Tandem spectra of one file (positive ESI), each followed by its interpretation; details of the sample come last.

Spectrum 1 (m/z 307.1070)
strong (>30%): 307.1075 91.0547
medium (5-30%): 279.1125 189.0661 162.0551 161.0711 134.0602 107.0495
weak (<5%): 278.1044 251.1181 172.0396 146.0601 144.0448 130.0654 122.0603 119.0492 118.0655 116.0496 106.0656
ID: Tentative composition C18H15N2O3+. This ion alone may not settle the call. Estimated probability 0.62. It comes off at 2.7 min.
Peaks:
- m/z 307.1075 C18H15N2O3+ (precursor)
- m/z 189.0661 C10H9N2O2+
- m/z 172.0396 C10H6NO2+
- m/z 162.0551 C9H8NO2+
- m/z 161.0711 C9H9N2O+
- m/z 146.0601 C9H8NO+
- m/z 134.0602 C8H8NO+
- m/z 122.0603 C7H8NO+
- m/z 107.0495 C7H7O+
- m/z 106.0656 C7H8N+
- m/z 91.0547 C7H7+

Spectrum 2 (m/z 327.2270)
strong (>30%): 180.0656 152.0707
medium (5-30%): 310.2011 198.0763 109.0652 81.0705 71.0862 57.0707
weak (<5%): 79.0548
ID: C17H31N2O4+; most likely C17H27NO4 as [M+NH4]+. No structure assigned. Estimated probability 0.85. It comes off at 2.7 min.
Peaks:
- m/z 310.2011 C17H28NO4+
- m/z 198.0763 C9H12NO4+
- m/z 152.0707 C8H10NO2+
- m/z 109.0652 C7H9O+
- m/z 81.0705 C6H9+
- m/z 71.0862 C5H11+
- m/z 57.0707 C4H9+

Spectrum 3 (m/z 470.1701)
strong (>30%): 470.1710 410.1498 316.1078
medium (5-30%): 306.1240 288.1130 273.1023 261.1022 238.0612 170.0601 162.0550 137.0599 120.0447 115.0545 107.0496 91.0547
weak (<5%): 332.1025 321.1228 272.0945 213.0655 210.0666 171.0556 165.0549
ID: [M+H]+ of C27H23N3O5; a weak lead is COOC1(Cc2ccc(O)cc2)N=C2C(Cc3ccccc3)=NC(c3ccc(O)cc3)=CN2C1=O or something close to it. Class: Carboxylic acids and derivatives. Estimated probability 0.50. It comes off at 2.7 min.
Peaks:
- m/z 470.1710 C27H24N3O5+ (precursor)
- m/z 410.1498 C25H20N3O3+
- m/z 316.1078 C19H14N3O2+
- m/z 306.1240 C18H16N3O2+
- m/z 288.1130 C18H14N3O+
- m/z 273.1023 C18H13N2O+
- m/z 261.1022 C17H13N2O+
- m/z 238.0612 C13H8N3O2+
- m/z 210.0666 C12H8N3O+
- m/z 171.0556 C10H7N2O+
- m/z 170.0601 C11H8NO+
- m/z 165.0549 C9H9O3+
- m/z 162.0550 C9H8NO2+
- m/z 137.0599 C8H9O2+
- m/z 120.0447 C7H6NO+
- m/z 115.0545 C9H7+
- m/z 107.0496 C7H7O+
- m/z 91.0547 C7H7+
Structure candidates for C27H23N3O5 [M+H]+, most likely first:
- COOC1(Cc2ccc(O)cc2)N=C2C(Cc3ccccc3)=NC(c3ccc(O)cc3)=CN2C1=O: 0.20
- something else: 0.80

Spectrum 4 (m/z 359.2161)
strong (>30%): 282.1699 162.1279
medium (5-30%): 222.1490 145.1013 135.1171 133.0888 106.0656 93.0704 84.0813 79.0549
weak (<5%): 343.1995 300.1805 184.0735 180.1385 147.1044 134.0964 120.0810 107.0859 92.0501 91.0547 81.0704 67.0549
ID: C17H31N2O6+; most likely C17H27NO6 as [M+NH4]+. No structure assigned. Estimated probability 0.75. It comes off at 2.8 min.
Peaks:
- m/z 282.1699 C15H24NO4+
- m/z 222.1490 C13H20NO2+
- m/z 162.1279 C11H16N+
- m/z 145.1013 C11H13+
- m/z 135.1171 C10H15+
- m/z 120.0810 C8H10N+
- m/z 107.0859 C8H11+
- m/z 106.0656 C7H8N+
- m/z 93.0704 C7H9+
- m/z 84.0813 C5H10N+
- m/z 79.0549 C6H7+

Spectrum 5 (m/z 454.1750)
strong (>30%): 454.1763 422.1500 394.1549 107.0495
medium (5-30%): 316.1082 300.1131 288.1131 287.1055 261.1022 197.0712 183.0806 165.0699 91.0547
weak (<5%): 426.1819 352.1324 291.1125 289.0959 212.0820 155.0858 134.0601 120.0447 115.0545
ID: C27H24N3O4+; most likely C27H23N3O4 as [M+H]+. No structure assigned. Estimated probability 0.82. It comes off at 2.8 min.
Peaks:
- m/z 454.1763 C27H24N3O4+ (precursor)
- m/z 422.1500 C26H20N3O3+
- m/z 394.1549 C25H20N3O2+
- m/z 316.1082 C19H14N3O2+
- m/z 300.1131 C19H14N3O+
- m/z 288.1131 C18H14N3O+
- m/z 261.1022 C17H13N2O+
- m/z 212.0820 C12H10N3O+
- m/z 197.0712 C12H9N2O+
- m/z 183.0806 C13H11O+
- m/z 165.0699 C13H9+
- m/z 115.0545 C9H7+
- m/z 107.0495 C7H7O+
- m/z 91.0547 C7H7+
Structure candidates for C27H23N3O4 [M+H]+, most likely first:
- COC1(Cc2ccc(O)cc2)N=C2C(Cc3ccccc3)=NC(c3ccc(O)cc3)=CN2C1=O (in silico): 0.20
- something else: 0.80

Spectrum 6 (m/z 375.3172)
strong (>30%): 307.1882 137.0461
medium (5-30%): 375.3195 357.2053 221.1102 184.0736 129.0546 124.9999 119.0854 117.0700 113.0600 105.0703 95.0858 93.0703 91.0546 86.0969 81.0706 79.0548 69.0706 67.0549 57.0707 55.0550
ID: By mass alone: 119.0854 C9H11+, 117.0700 C9H9+, 105.0703 C8H9+, 95.0858 C7H11+, 93.0703 C7H9+, 91.0546 C7H7+, 86.0969 C5H12N+, 81.0706 C6H9+, 79.0548 C6H7+, 69.0706 C5H9+, 67.0549 C5H7+, 57.0707 C4H9+, 55.0550 C4H7+. Formula: undetermined. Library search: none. It comes off at 2.8 min.

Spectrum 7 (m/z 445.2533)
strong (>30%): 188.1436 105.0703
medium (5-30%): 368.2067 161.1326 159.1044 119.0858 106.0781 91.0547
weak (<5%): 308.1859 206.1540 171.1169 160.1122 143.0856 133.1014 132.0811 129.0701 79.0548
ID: By mass alone: 161.1326 C12H17+, 119.0858 C9H11+, 105.0703 C8H9+, 91.0547 C7H7+. Formula candidates: C21H37N2O8+ (score 0.41, explains 100%). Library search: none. It comes off at 2.8 min.

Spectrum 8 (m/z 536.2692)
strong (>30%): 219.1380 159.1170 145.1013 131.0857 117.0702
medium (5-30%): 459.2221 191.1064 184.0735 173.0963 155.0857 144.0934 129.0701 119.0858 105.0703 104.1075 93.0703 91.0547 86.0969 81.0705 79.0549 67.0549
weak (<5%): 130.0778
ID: C24H42NO12+; most likely C24H38O12 as [M+NH4]+. No structure assigned. Estimated probability 0.75. It comes off at 2.8 min.
Peaks:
- m/z 219.1380 C14H19O2+
- m/z 191.1064 C12H15O2+
- m/z 184.0735 C9H12O4+•
- m/z 173.0963 C12H13O+
- m/z 159.1170 C12H15+
- m/z 155.0857 C12H11+
- m/z 145.1013 C11H13+
- m/z 131.0857 C10H11+
- m/z 129.0701 C10H9+
- m/z 119.0858 C9H11+
- m/z 117.0702 C9H9+
- m/z 105.0703 C8H9+
- m/z 93.0703 C7H9+
- m/z 91.0547 C7H7+
- m/z 81.0705 C6H9+
- m/z 79.0549 C6H7+
- m/z 67.0549 C5H7+

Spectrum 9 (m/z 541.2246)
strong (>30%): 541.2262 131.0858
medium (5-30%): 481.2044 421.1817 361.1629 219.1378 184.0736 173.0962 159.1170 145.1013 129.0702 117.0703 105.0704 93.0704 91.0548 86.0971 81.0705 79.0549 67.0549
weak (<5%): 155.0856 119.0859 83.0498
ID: Losses from the precursor: C6H12O6 to 361.1629. By mass alone: 159.1170 C12H15+, 155.0856 C12H11+, 145.1013 C11H13+, 131.0858 C10H11+, 129.0702 C10H9+, 119.0859 C9H11+, 117.0703 C9H9+, 105.0704 C8H9+, 93.0704 C7H9+, 91.0548 C7H7+, 86.0971 C5H12N+, 83.0498 C5H7O+, 81.0705 C6H9+, 79.0549 C6H7+, 67.0549 C5H7+. Formula candidates: C21H37N2O14+ (score 0.20, explains 100%). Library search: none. It comes off at 2.8 min.

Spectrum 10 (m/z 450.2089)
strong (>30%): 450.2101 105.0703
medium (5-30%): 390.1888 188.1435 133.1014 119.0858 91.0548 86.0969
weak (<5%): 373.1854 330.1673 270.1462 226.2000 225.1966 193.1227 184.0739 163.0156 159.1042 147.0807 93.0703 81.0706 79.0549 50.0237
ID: Losses from the precursor: C2H4O2 to 390.1888. By mass alone: 133.1014 C10H13+, 119.0858 C9H11+, 105.0703 C8H9+, 93.0703 C7H9+, 91.0548 C7H7+, 86.0969 C5H12N+, 81.0706 C6H9+, 79.0549 C6H7+. Formula candidates: C21H33NNaO8+ (score 0.15, explains 91%). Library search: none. It comes off at 2.8 min.

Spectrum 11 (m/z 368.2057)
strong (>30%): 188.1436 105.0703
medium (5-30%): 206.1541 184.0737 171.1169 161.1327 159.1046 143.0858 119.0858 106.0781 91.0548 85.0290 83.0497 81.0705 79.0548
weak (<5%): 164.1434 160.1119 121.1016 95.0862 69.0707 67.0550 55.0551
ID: Tentative composition C19H30NO6+. Estimated probability 0.82. It comes off at 2.8 min.
Peaks:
- m/z 206.1541 C13H20NO+
- m/z 188.1436 C13H18N+
- m/z 171.1169 C13H15+
- m/z 164.1434 C11H18N+
- m/z 161.1327 C12H17+
- m/z 143.0858 C11H11+
- m/z 119.0858 C9H11+
- m/z 106.0781 C8H10+•
- m/z 105.0703 C8H9+
- m/z 95.0862 C7H11+
- m/z 91.0548 C7H7+
- m/z 85.0290 C4H5O2+
- m/z 83.0497 C5H7O+
- m/z 81.0705 C6H9+
- m/z 79.0548 C6H7+
- m/z 67.0550 C5H7+

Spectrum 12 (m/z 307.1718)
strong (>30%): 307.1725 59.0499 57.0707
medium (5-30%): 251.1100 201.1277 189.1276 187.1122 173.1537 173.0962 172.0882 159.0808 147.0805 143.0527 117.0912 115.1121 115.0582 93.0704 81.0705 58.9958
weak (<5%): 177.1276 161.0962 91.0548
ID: Losses from the precursor: C4H8 to 251.1100. Formula candidates: C18H27O2S+ (score 0.87, explains 100%). If C18H27O2S+: peaks explained: 251.1100 C14H19O2S+, 201.1277 C14H17O+, 189.1276 C13H17O+, 187.1122 C13H15O+, 177.1276 C12H17O+, 173.1537 C10H21O2+, 173.0962 C12H13O+, 159.0808 C11H11O+, 147.0805 C10H11O+, 143.0527 C7H11OS+, 117.0912 C6H13O2+, 115.1121 C7H15O+, 115.0582 C6H11S+, 93.0704 C7H9+, 81.0705 C6H9+, 59.0499 C3H7O+, 58.9958 C2H3S+, 57.0707 C4H9+. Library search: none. It comes off at 2.8 min.

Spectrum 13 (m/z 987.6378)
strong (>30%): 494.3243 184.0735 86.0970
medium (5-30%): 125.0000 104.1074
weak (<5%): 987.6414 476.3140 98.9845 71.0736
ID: Tentative composition C48H97N2O14P2+. Class: Glycerophospholipids. Estimated probability 0.88. It comes off at 2.8 min.
Peaks:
- m/z 987.6414 C48H97N2O14P2+ (precursor)
- m/z 184.0735 C5H15NO4P+
- m/z 125.0000 C2H6O4P+
- m/z 104.1074 C5H14NO+
- m/z 86.0970 C5H12N+

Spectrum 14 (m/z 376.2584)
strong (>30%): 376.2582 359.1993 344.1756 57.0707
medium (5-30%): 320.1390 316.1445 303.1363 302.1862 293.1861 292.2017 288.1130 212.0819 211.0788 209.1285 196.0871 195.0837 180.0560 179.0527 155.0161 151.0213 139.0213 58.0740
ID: Tentative composition C21H34N3O3+. It comes off at 2.9 min.

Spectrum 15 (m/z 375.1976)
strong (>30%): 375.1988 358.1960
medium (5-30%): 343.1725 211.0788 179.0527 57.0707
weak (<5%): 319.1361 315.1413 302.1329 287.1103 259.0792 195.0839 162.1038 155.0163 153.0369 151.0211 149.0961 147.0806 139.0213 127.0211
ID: Probably not a sample metabolite as such: iron adduct ion, FeC18H38NOCl+. Estimated probability 0.62. It comes off at 2.9 min.

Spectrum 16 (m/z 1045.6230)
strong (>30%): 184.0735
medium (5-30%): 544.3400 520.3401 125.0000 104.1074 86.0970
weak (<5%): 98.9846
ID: By mass alone: 104.1074 C5H14NO+, 86.0970 C5H12N+. Formula: undetermined. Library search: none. It comes off at 2.9 min.

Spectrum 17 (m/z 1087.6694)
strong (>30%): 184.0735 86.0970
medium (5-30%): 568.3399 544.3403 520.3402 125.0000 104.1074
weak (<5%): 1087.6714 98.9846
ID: Tentative composition C56H101N2O14P2+. Estimated probability 0.59. It comes off at 2.9 min.
Peaks:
- m/z 1087.6714 C56H101N2O14P2+ (precursor)
- m/z 184.0735 C5H15NO4P+
- m/z 125.0000 C2H6O4P+
- m/z 104.1074 C5H14NO+
- m/z 86.0970 C5H12N+

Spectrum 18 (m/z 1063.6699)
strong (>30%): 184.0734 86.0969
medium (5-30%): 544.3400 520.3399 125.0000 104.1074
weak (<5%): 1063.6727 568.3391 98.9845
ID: By mass alone: 104.1074 C5H14NO+, 86.0969 C5H12N+. Formula: undetermined. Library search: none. It comes off at 2.9 min.

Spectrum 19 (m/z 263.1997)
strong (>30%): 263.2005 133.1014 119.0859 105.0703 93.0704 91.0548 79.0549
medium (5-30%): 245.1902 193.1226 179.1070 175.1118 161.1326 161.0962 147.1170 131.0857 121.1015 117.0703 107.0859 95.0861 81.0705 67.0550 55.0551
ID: A weak lead: FA 17:3;O, C17H28O3, [M+H-H2O]+. Estimated probability 0.69. It comes off at 2.9 min.
Peaks:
- m/z 263.2005 C17H27O2+ (precursor)
- m/z 245.1902 C17H25O+
- m/z 193.1226 C12H17O2+
- m/z 179.1070 C11H15O2+
- m/z 175.1118 C12H15O+
- m/z 161.1326 C12H17+
- m/z 161.0962 C11H13O+
- m/z 147.1170 C11H15+
- m/z 133.1014 C10H13+
- m/z 131.0857 C10H11+
- m/z 121.1015 C9H13+
- m/z 119.0859 C9H11+
- m/z 117.0703 C9H9+
- m/z 107.0859 C8H11+
- m/z 105.0703 C8H9+
- m/z 95.0861 C7H11+
- m/z 93.0704 C7H9+
- m/z 91.0548 C7H7+
- m/z 81.0705 C6H9+
- m/z 79.0549 C6H7+
- m/z 67.0550 C5H7+
- m/z 55.0551 C4H7+

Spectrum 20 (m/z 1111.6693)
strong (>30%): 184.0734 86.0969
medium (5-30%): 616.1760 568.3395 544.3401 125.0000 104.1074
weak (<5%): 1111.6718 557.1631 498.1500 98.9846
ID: By mass alone: 104.1074 C5H14NO+, 86.0969 C5H12N+. Formula: undetermined. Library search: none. It comes off at 2.9 min.

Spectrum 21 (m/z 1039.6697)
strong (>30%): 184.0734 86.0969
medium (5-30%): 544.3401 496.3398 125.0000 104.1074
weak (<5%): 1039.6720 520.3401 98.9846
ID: Tentative composition C52H101N2O14P2+. Estimated probability 0.80. It comes off at 2.9 min.
Peaks:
- m/z 1039.6720 C52H101N2O14P2+ (precursor)
- m/z 184.0734 C5H15NO4P+
- m/z 125.0000 C2H6O4P+
- m/z 104.1074 C5H14NO+
- m/z 86.0969 C5H12N+

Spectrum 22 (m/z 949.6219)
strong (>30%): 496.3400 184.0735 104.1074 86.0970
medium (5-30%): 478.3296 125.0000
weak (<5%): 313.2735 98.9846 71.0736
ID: By mass alone: 104.1074 C5H14NO+, 86.0970 C5H12N+. Formula: undetermined. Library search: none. It comes off at 2.9 min.

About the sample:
Species: Mus musculus
Instrument: Q Exactive Plus
Study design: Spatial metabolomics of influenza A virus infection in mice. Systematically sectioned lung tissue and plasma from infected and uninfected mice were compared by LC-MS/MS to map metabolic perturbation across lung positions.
Run details: method: C8 reverse phase, positive polarity, ddMS2, Q Exactive Plus; health: healthy; extract: methanol-water then dichloromethane-methanol; material: lung tissue; treatment: uninfected control; latitude and longitude as deposited: 35.19 N, 97.44 W
Dataset: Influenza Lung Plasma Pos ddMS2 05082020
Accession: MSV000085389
